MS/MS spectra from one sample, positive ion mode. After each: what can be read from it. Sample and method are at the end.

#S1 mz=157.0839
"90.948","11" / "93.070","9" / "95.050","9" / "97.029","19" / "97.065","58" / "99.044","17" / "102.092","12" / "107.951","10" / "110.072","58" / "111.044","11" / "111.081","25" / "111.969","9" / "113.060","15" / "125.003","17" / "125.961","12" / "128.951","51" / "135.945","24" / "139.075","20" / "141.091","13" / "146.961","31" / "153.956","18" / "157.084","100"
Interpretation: Ion formula probably C6H14NaO3+. This spectrum alone may not be enough to confirm it. RT = 37 s

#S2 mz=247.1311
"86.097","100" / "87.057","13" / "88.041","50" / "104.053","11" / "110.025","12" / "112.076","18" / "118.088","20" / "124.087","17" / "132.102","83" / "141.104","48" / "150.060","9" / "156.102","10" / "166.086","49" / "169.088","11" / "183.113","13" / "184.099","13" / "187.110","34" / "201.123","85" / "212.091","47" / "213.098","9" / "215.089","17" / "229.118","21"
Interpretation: Precursor loses C2H4O2 to 187.110, C5H7NO3 to 118.088. By mass alone: 156.102 C8H14NO2+, 124.087 C6H10N3+, 112.076 C6H10NO+, 86.097 C5H12N+. Commonly read as 86.097 (leucine or isoleucine immonium), though other structures fit. RT = 38 s

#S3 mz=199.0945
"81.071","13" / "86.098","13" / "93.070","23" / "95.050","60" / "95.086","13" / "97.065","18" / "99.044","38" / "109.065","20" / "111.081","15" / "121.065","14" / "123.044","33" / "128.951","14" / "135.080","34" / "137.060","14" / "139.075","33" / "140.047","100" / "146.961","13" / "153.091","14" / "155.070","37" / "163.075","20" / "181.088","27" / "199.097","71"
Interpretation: By mass alone: 155.070 C8H11O3+, 135.080 C9H11O+, 123.044 C7H7O2+. RT = 39 s

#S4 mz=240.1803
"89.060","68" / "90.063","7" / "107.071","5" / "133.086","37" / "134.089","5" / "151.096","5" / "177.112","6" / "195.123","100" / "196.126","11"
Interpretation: Precursor loses C2H7N to 195.123. Likely 3,6,9,12-Tetraoxatetradecan-1-ol, CCOCCOCCOCCOCCO (C10H22O5, [M+NH4]+). RT = 39 s.
Structure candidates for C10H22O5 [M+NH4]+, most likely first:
- 3,6,9,12-Tetraoxatetradecan-1-ol, CCOCCOCCOCCOCCO 0.73
- none of these 0.27

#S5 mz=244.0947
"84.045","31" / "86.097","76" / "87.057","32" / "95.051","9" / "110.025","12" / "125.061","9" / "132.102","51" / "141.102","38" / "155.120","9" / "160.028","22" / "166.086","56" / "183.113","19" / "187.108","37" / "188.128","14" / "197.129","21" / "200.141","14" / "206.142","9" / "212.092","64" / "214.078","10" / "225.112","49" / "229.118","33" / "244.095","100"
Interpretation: Ion formula probably C9H19KNO4+. Another ion of the same compound would help confirm this. RT = 40 s

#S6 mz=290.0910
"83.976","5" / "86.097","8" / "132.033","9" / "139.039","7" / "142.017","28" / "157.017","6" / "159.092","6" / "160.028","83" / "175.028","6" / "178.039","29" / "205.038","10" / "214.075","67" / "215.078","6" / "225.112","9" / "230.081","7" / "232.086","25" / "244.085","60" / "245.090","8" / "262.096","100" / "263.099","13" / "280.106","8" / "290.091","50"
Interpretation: Likely metal adduct ion. RT = 40 s

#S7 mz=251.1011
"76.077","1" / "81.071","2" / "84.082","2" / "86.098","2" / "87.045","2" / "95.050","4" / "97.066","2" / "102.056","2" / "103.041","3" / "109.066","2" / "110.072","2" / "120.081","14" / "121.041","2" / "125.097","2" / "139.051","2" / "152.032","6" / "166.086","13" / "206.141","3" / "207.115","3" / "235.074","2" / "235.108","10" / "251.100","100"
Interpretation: By mass alone: 120.081 C8H10N+. Commonly read as 120.081 (phenylalanine immonium), though other structures fit. RT = 41 s

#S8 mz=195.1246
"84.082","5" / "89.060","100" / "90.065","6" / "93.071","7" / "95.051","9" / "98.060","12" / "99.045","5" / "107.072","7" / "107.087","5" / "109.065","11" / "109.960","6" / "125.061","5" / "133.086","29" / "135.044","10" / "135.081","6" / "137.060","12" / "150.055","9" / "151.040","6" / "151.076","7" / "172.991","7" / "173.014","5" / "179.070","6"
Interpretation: By mass alone: 151.076 C9H11O2+, 137.060 C8H9O2+, 133.086 C6H13O3+, 98.060 C5H8NO+, 89.060 C4H9O2+. Commonly read as 133.086 (polyethylene glycol unit), 89.060 (polyethylene glycol unit), though other structures fit. RT = 42 s

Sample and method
Organism or sample type: Homo sapiens
MS platform: Q Exactive
Preparation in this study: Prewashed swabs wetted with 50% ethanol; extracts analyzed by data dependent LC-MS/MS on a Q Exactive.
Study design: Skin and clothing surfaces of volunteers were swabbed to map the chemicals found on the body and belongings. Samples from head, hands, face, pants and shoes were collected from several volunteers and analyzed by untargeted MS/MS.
Material: skin and surface swab
Extract: 50% ethanol swab
Data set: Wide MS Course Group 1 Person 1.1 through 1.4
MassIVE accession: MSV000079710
